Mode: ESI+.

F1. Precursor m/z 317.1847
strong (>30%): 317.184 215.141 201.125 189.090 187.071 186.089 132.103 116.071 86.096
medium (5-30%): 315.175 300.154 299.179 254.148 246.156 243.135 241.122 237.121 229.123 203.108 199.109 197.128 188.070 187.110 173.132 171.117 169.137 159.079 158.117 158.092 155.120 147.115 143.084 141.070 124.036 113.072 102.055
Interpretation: Ion formula probably C13H25N4O5+. A better scan would help confirm this. Eluted at 107 s.
Peaks: m/z 317.184 precursor; m/z 300.154 C13H22N3O5+ (NH3 lost); m/z 254.148 C12H20N3O3+ (CH5NO2 lost); m/z 243.135 C11H19N2O4+ (C2H6N2O lost); m/z 237.121 C7H17N4O5+ (C6H8 lost); m/z 215.141 C10H19N2O3+ (C3H6N2O2 lost); m/z 201.125 C9H17N2O3+ (C4H8N2O2 lost); m/z 199.109 C9H15N2O3+ (C4H10N2O2 lost); m/z 197.128 C10H17N2O2+ (C3H8N2O3 lost); m/z 188.070 C11H10NO2+ (C2H15N3O3 lost); m/z 187.110 C8H15N2O3+ (C5H10N2O2 lost); m/z 187.071 C7H11N2O4+ (C6H14N2O lost); m/z 159.079 C6H11N2O3+ (C7H14N2O2 lost); m/z 158.117 C8H16NO2+ (C5H9N3O3 lost); m/z 158.092 C6H12N3O2+ (C7H13NO3 lost); m/z 143.084 C11H11+ (C2H14N4O5 lost); m/z 141.070 C11H9+ (C2H16N4O5 lost); m/z 132.103 C6H14NO2+ (C7H11N3O3 lost); m/z 116.071 C5H10NO2+; m/z 113.072 C5H9N2O+; m/z 102.055 C4H8NO2+; m/z 86.096 C5H12N+

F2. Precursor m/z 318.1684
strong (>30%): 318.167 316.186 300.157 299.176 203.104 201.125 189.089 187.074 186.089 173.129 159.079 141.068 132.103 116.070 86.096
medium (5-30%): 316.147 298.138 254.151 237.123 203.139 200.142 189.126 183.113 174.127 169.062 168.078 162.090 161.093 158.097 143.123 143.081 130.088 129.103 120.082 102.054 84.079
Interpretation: Ion formula probably C13H24N3O6+. Eluted at 110 s.
Candidates for C13H23N3O6 [M+H]+, with the chance of each: Ala-Asp-Ile, CCC(C)C(NC(=O)C(CC(=O)O)NC(=O)C(C)N)C(=O)O 14%; Asp-Ala-Ile, CCC(C)C(NC(=O)C(C)NC(=O)C(N)CC(=O)O)C(=O)O 10%; Glu-Gly-Ile, CCC(C)C(NC(=O)CNC(=O)C(N)CCC(=O)O)C(=O)O 8%; Gly-Glu-Ile, CCC(C)C(NC(=O)C(CCC(=O)O)NC(=O)CN)C(=O)O 7%; Ala-Asp-Leu, CC(C)CC(NC(=O)C(CC(=O)O)NC(=O)C(C)N)C(=O)O 4%; something else 57%
Peaks: m/z 318.167 precursor; m/z 300.157 C13H22N3O5+ (H2O lost); m/z 254.151 C12H20N3O3+ (CH2O2 + H2O lost); m/z 237.123 C12H17N2O3+ (CH7NO3 lost); m/z 203.139 C9H19N2O3+ (C4H5NO3 lost); m/z 203.104 C8H15N2O4+ (C5H9NO2 lost); m/z 201.125 C9H17N2O3+ (C4H7NO3 lost); m/z 189.126 C8H17N2O3+ (C5H7NO3 lost); m/z 189.089 C7H13N2O4+ (C6H11NO2 lost); m/z 186.089 C7H12N3O3+ (C6H12O3 lost); m/z 183.113 C9H15N2O2+ (C4H9NO4 lost); m/z 174.127 C12H16N+ (CH8N2O6 lost); m/z 173.129 C8H17N2O2+ (C5H7NO4 lost); m/z 169.062 C7H9N2O3+ (C6H15NO3 lost); m/z 161.093 C6H13N2O3+ (C7H11NO3 lost); m/z 159.079 C6H11N2O3+ (C7H13NO3 lost); m/z 158.097 C11H12N+ (C2H12N2O6 lost); m/z 143.081 C6H11N2O2+ (C7H13NO4 lost); m/z 141.068 C6H9N2O2+ (C7H15NO4 lost); m/z 132.103 C6H14NO2+ (C7H10N2O4 lost); m/z 130.088 C6H12NO2+ (C7H12N2O4 lost); m/z 129.103 C6H13N2O+ (C7H11NO5 lost); m/z 120.082 C8H10N+ (C5H14N2O6 lost); m/z 116.070 C5H10NO2+; m/z 102.054 C4H8NO2+; m/z 86.096 C5H12N+

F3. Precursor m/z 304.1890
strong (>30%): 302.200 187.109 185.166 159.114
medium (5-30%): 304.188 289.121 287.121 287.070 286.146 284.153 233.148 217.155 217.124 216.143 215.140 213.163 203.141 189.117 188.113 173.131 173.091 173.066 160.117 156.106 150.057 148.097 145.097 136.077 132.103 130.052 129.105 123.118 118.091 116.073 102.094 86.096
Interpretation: Likely formula C13H25N3O5 ([M+H]+, ion C13H26N3O5+). Eluted at 112 s.
Peaks: m/z 304.188 precursor; m/z 233.148 C10H21N2O4+ (C3H5NO lost); m/z 217.155 C10H21N2O3+ (C3H5NO2 lost); m/z 215.140 C10H19N2O3+ (C3H7NO2 lost); m/z 213.163 C11H21N2O2+ (C2H5NO3 lost); m/z 203.141 C9H19N2O3+ (C4H7NO2 lost); m/z 187.109 C8H15N2O3+ (C5H11NO2 lost); m/z 185.166 C10H21N2O+ (C3H5NO4 lost); m/z 173.131 C8H17N2O2+ (C5H9NO3 lost); m/z 173.091 C7H13N2O3+ (C6H13NO2 lost); m/z 159.114 C7H15N2O2+ (C6H11NO3 lost); m/z 150.057 C8H8NO2+ (C5H18N2O3 lost); m/z 148.097 C6H14NO3+ (C7H12N2O2 lost); m/z 145.097 C6H13N2O2+ (C7H13NO3 lost); m/z 136.077 C8H10NO+ (C5H16N2O4 lost); m/z 132.103 C6H14NO2+ (C7H12N2O3 lost); m/z 123.118 C9H15+ (C4H11N3O5 lost); m/z 86.096 C5H12N+

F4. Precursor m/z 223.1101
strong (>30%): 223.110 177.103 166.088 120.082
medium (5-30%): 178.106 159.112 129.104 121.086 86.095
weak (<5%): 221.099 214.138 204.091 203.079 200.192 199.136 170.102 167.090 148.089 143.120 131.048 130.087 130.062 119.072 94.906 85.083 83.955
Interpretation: Likely Glycyl-phenylalanine, NCC(=O)NC(Cc1ccccc1)C(=O)O or a close isomer (C11H14N2O3, [M+H]+). Class: Carboxylic acids and derivatives. Eluted at 109 s.
Candidates for C11H14N2O3 [M+H]+, with the chance of each: Glycyl-phenylalanine, NCC(=O)NC(Cc1ccccc1)C(=O)O 89%; something else 11%
Peaks: m/z 223.110 precursor; m/z 177.103 C10H13N2O+ (CH2O2 lost); m/z 166.088 C9H12NO2+ (C2H3NO lost); m/z 120.082 C8H10N+ (C3H5NO3 lost); m/z 86.095 C5H12N+ (C6H3NO3 lost)

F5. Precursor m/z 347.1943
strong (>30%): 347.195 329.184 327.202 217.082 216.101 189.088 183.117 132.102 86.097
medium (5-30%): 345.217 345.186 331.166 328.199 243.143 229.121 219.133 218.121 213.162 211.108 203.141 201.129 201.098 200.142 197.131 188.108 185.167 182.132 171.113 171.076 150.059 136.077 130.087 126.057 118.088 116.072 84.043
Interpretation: Ion formula probably C14H27N4O6+. A better scan would help confirm this. Eluted at 110 s.
Candidates, with the chance of each: Ser-Gln-Leu, CC(C)CC(NC(=O)C(CCC(N)=O)NC(=O)C(N)CO)C(=O)O as [M+H]+ 9%; Ser-Gln-Ile, CCC(C)C(NC(=O)C(CCC(N)=O)NC(=O)C(N)CO)C(=O)O as [M+H]+ 4%; COC(=O)C=CC(=O)NCC(NC(=O)C(N)CC(C)C)C(=O)O as [M+NH4]+ 3%; something else 84%
Peaks: m/z 347.195 precursor; m/z 331.166 C13H23N4O6+ (CH4 lost); m/z 329.184 C14H25N4O5+ (H2O lost); m/z 219.133 C9H19N2O4+ (C5H8N2O2 lost); m/z 217.082 C8H13N2O5+ (C6H14N2O lost); m/z 213.162 C11H21N2O2+ (C3H6N2O4 lost); m/z 211.108 C10H15N2O3+ (C4H12N2O3 lost); m/z 203.141 C9H19N2O3+ (C5H8N2O3 lost); m/z 201.098 C7H13N4O3+ (C7H14O3 lost); m/z 197.131 C10H17N2O2+ (C4H10N2O4 lost); m/z 189.088 C7H13N2O4+ (C7H14N2O2 lost); m/z 188.108 C12H14NO+ (C2H13N3O5 lost); m/z 185.167 C10H21N2O+ (C4H6N2O5 lost); m/z 171.113 C8H15N2O2+ (C6H12N2O4 lost); m/z 171.076 C7H11N2O3+ (C7H16N2O3 lost); m/z 136.077 C8H10NO+; m/z 132.102 C6H14NO2+; m/z 130.087 C6H12NO2+; m/z 118.088 C5H12NO2+; m/z 116.072 C5H10NO2+; m/z 86.097 C5H12N+

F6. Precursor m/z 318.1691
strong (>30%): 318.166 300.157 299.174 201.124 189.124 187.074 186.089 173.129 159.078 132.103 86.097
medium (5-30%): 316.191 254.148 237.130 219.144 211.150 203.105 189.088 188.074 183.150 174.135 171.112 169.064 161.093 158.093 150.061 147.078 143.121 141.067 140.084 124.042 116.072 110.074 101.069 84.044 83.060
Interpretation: Likely formula C13H23N3O6 ([M+H]+, ion C13H24N3O6+). A better scan would help confirm this. Eluted at 111 s.
Peaks: m/z 318.166 precursor; m/z 300.157 C13H22N3O5+ (H2O lost); m/z 201.124 C9H17N2O3+ (C4H7NO3 lost); m/z 189.124 C8H17N2O3+ (C5H7NO3 lost); m/z 189.088 C7H13N2O4+ (C6H11NO2 lost); m/z 186.089 C7H12N3O3+ (C6H12O3 lost); m/z 183.150 C10H19N2O+ (C3H5NO5 lost); m/z 173.129 C8H17N2O2+ (C5H7NO4 lost); m/z 171.112 C8H15N2O2+ (C5H9NO4 lost); m/z 161.093 C6H13N2O3+ (C7H11NO3 lost); m/z 159.078 C6H11N2O3+ (C7H13NO3 lost); m/z 158.093 C6H12N3O2+ (C7H12O4 lost); m/z 147.078 C5H11N2O3+ (C8H13NO3 lost); m/z 141.067 C6H9N2O2+ (C7H15NO4 lost); m/z 132.103 C6H14NO2+ (C7H10N2O4 lost); m/z 116.072 C5H10NO2+; m/z 86.097 C5H12N+; m/z 84.044 C4H6NO+; m/z 83.060 C4H7N2+

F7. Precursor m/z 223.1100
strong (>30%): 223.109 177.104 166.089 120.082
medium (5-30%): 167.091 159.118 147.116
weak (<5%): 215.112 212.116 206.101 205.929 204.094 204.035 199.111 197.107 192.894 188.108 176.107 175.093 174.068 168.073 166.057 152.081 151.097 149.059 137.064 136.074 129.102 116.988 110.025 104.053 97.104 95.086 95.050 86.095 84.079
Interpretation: Likely Glycyl-phenylalanine, NCC(=O)NC(Cc1ccccc1)C(=O)O or a close isomer (C11H14N2O3, [M+H]+). Class: Carboxylic acids and derivatives. Eluted at 107 s.
Candidates for C11H14N2O3 [M+H]+, with the chance of each: Glycyl-phenylalanine, NCC(=O)NC(Cc1ccccc1)C(=O)O 89%; something else 11%
Peaks: m/z 223.109 precursor; m/z 177.104 C10H13N2O+ (CH2O2 lost); m/z 166.089 C9H12NO2+ (C2H3NO lost); m/z 120.082 C8H10N+ (C3H5NO3 lost)

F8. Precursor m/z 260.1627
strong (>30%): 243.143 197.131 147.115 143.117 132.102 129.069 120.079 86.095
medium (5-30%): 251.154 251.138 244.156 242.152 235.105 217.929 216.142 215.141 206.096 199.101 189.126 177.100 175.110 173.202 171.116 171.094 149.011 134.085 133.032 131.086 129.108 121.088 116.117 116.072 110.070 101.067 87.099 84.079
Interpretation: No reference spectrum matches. Tentative formulas, best first: C11H22N3O4+ 0.76. The first would be C11H21N3O4 as [M+H]+. Under C11H22N3O4+: fragments: 242.152 C11H20N3O3+, 215.141 C10H19N2O3+, 197.131 C10H17N2O2+, 171.094 C11H11N2+, 147.115 C6H15N2O2+, 143.117 C7H15N2O+, 132.102 C6H14NO2+, 131.086 C10H11+, 129.069 C10H9+, 121.088 C5H13O3+, 116.117 C5H14N3+, 116.072 C5H10NO2+, 110.070 C5H8N3+, 86.095 C5H12N+. Precursor loses H2O to 242.152, CH3NO to 215.141. Eluted at 108 s.

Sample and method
Sample origin: Mus musculus
Acquired on: maXis
Preparation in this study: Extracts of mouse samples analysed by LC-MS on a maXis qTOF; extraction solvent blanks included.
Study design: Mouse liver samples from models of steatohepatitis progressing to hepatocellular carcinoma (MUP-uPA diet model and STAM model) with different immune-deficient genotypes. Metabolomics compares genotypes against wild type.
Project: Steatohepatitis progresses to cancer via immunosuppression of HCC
